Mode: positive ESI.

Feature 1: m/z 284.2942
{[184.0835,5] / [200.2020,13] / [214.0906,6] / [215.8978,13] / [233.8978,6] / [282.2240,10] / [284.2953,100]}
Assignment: Ion formula probably C18H38NO+. Eluted at 9.8 min.

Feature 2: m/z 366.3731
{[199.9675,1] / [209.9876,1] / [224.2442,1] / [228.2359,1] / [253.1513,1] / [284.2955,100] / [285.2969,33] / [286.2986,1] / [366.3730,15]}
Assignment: Tentatively N-cyclohexyloctadecanamide, CCCCCCCCCCCCCCCCCC(=O)NC1CCCCC1 or a related isomer (C24H47NO, [M+H]+). Estimated probability 0.66. Eluted at 9.7 min.
Ranked candidates for C24H47NO [M+H]+: N-cyclohexyloctadecanamide, CCCCCCCCCCCCCCCCCC(=O)NC1CCCCC1 66%; something else 34%

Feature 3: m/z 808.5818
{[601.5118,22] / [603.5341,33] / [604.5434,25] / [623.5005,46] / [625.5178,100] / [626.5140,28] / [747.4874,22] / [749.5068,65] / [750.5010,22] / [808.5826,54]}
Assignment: Mass differences fit C3H9N to 749.5068. Fragments: 750.5010 C40H74NNaO8P+, 749.5068 C41H75NaO8P+. Ion C44H84NNaO8P+, likely [M+Na]+ of C44H84NO8P; structure open. Likely class: Glycerophospholipids. Estimated probability 0.83. Eluted at 9.7 min.

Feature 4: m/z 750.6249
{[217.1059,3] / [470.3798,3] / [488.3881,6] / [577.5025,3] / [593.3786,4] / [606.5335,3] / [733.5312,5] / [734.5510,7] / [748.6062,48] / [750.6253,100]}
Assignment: Peaks explained: 577.5025 C33H69O7+, 217.1059 C10H17O5+. Ion formula probably C45H84NO7+. Eluted at 9.8 min.

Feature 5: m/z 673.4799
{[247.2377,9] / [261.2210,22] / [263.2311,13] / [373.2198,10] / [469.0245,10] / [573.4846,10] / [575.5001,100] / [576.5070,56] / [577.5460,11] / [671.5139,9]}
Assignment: Ion C37H70O8P+, likely [M+H]+ of C37H69O8P; structure open. Estimated probability 0.99. Eluted at 9.8 min.

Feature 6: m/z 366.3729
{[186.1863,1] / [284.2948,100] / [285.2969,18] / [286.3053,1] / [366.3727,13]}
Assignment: Tentatively N-cyclohexyloctadecanamide, CCCCCCCCCCCCCCCCCC(=O)NC1CCCCC1 or a related isomer (C24H47NO, [M+H]+). Estimated probability 0.66. Eluted at 9.7 min.
Ranked candidates for C24H47NO [M+H]+: N-cyclohexyloctadecanamide, CCCCCCCCCCCCCCCCCC(=O)NC1CCCCC1 66%; something else 34%

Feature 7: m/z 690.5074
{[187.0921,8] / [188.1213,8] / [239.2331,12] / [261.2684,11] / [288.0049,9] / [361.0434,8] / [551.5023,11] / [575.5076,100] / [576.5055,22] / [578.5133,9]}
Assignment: Composition C37H73NO8P+; not identified further. This scan alone may not settle the call. Eluted at 9.7 min.

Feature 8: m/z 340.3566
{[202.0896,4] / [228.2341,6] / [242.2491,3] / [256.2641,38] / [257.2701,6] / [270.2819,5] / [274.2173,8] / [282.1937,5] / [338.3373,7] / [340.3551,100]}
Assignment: Ion formula probably C22H46NO+. This scan alone may not settle the call. Eluted at 9.8 min.

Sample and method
Acquired on: maXis
Run type: standard
Method: C18 reversed phase, ESI, maXis Q-TOF
Dataset: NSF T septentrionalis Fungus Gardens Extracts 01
